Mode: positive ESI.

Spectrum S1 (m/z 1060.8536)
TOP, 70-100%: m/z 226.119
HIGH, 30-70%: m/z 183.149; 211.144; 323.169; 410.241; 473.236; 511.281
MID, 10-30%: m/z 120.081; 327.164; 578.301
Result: By mass alone: 120.081 C8H10N+. Elutes at 5.1 min.

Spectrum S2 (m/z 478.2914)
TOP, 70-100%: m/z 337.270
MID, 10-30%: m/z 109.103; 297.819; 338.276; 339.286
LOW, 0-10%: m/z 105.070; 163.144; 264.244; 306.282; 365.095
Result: The ion is C23H45NO7P+. Elutes at 12.1 min.

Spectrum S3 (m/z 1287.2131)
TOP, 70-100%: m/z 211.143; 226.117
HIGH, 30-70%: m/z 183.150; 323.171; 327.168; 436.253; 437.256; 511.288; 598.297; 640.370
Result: No confident match or formula. Elutes at 5.1 min.

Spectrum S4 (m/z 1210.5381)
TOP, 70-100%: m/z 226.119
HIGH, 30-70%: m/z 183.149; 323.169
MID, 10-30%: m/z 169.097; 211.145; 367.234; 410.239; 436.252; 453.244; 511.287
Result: No annotation. Elutes at 5.0 min.

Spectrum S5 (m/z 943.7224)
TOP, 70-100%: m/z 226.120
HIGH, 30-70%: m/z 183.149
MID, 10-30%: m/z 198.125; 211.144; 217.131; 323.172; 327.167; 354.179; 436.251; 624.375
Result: No confident match or formula. Elutes at 5.1 min.

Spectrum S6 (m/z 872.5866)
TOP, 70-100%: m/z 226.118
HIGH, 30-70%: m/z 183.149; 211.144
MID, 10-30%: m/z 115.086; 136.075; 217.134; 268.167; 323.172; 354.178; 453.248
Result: By mass alone: 115.086 C5H11N2O+. Elutes at 5.0 min.

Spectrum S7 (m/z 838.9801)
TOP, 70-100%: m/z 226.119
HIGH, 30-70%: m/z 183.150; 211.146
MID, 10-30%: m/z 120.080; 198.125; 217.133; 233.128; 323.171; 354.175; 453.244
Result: By mass alone: 120.080 C8H10N+. Elutes at 5.0 min.

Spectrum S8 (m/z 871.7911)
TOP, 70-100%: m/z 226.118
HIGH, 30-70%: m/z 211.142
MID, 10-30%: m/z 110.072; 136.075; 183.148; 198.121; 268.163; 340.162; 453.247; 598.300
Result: Unassigned. Elutes at 5.1 min.

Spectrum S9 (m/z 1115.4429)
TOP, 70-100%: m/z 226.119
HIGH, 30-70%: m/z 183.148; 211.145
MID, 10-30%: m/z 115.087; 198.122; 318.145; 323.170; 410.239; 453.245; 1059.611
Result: By mass alone: 115.087 C5H11N2O+. Elutes at 5.1 min.

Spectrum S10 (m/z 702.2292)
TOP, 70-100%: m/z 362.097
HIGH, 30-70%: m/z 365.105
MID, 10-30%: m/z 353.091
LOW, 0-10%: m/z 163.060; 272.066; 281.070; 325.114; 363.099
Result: Tentative formulas, best first: C36H36N3O12+ (score 0.10, explains 94%). Elutes at 0.2 min.

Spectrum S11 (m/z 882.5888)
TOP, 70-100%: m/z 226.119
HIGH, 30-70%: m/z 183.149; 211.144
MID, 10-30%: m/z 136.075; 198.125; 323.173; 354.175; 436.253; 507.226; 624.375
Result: Unassigned. Elutes at 5.0 min.

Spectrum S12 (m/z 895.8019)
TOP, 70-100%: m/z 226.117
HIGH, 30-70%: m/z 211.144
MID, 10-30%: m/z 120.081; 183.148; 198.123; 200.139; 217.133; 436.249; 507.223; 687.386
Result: By mass alone: 120.081 C8H10N+. Elutes at 5.0 min.

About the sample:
Source: Homo sapiens
Acquired on: maXis
Run details: clinical group: healthy; method: positive ESI, C18 RP-UPLC, maXis Impact, 10 uL injection; extract: methanol-water (4:1); material: breast milk
